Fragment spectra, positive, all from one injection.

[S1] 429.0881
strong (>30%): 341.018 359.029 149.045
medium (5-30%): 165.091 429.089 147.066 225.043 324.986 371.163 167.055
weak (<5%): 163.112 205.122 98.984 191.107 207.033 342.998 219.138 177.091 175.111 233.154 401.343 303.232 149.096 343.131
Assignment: Reads as siloxane background ion. (p = 0.95). tR 12.7 min.

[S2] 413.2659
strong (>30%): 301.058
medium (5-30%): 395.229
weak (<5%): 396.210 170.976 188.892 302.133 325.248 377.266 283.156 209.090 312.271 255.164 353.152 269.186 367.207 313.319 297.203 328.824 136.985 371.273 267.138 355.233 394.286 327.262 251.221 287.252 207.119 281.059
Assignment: Best ion formula, uncertain: C24H38NaO4+. Another ion of the same compound would help confirm this. Some main peaks are unassigned, so the spectrum may be mixed. tR 12.8 min.

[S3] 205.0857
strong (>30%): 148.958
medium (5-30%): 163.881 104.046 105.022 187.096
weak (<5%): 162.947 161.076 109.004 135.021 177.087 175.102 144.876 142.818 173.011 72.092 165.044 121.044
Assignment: Best ion formula, uncertain: C12H13O3+. This scan alone may not settle the call. Some main peaks are unassigned, so the spectrum may be mixed. tR 12.9 min.

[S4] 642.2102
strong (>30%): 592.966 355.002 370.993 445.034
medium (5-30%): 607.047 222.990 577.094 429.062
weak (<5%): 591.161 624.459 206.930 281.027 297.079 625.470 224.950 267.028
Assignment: Reads as siloxane background ion. This scan alone may not settle the call. (p = 0.93). tR 12.9 min.

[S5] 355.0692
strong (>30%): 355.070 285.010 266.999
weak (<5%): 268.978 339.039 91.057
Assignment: Reads as siloxane background ion. (p = 0.95). tR 13.0 min.

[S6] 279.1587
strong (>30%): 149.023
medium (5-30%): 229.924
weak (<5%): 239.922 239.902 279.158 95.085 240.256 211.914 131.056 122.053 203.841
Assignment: Likely formula C16H22O4 ([M+H]+, ion C16H23O4+). Likely class: Benzene and substituted derivatives. (p = 0.92). tR 13.0 min.
Ranked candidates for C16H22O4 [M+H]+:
  Dibutyl phthalate, CCCCOC(=O)c1ccccc1C(=O)OCCCC: 0.30
  Diisobutyl phthalate, CC(C)COC(=O)c1ccccc1C(=O)OCC(C)C: 0.08
  MEHP, CCCCC(CC)COC(=O)c1ccccc1C(=O)O: 0.05
  Octyl hydrogen phthalate, CCCCCCCCOC(=O)c1ccccc1C(=O)O: 0.05
  other: 0.52
Annotated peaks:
  149.023 C8H5O3+
  279.158 C16H23O4+ (precursor)

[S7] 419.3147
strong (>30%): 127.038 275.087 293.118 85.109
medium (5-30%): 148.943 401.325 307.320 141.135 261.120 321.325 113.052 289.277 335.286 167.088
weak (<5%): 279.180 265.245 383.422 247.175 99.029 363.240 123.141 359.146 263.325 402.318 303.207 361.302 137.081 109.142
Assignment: Ion formula C26H43O4+; adduct and structure open. This scan alone may not settle the call. Some main peaks are unassigned, so the spectrum may be mixed. tR 13.2 min.

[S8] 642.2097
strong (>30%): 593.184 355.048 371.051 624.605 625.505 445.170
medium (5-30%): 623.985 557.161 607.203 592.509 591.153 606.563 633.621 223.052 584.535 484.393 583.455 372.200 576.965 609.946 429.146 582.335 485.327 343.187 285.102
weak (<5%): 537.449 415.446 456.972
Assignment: Reads as siloxane background ion. This scan alone may not settle the call. (p = 0.93). tR 13.3 min.

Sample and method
Sample origin: Homo sapiens
Mass spectrometer: LTQ Velos ETD
This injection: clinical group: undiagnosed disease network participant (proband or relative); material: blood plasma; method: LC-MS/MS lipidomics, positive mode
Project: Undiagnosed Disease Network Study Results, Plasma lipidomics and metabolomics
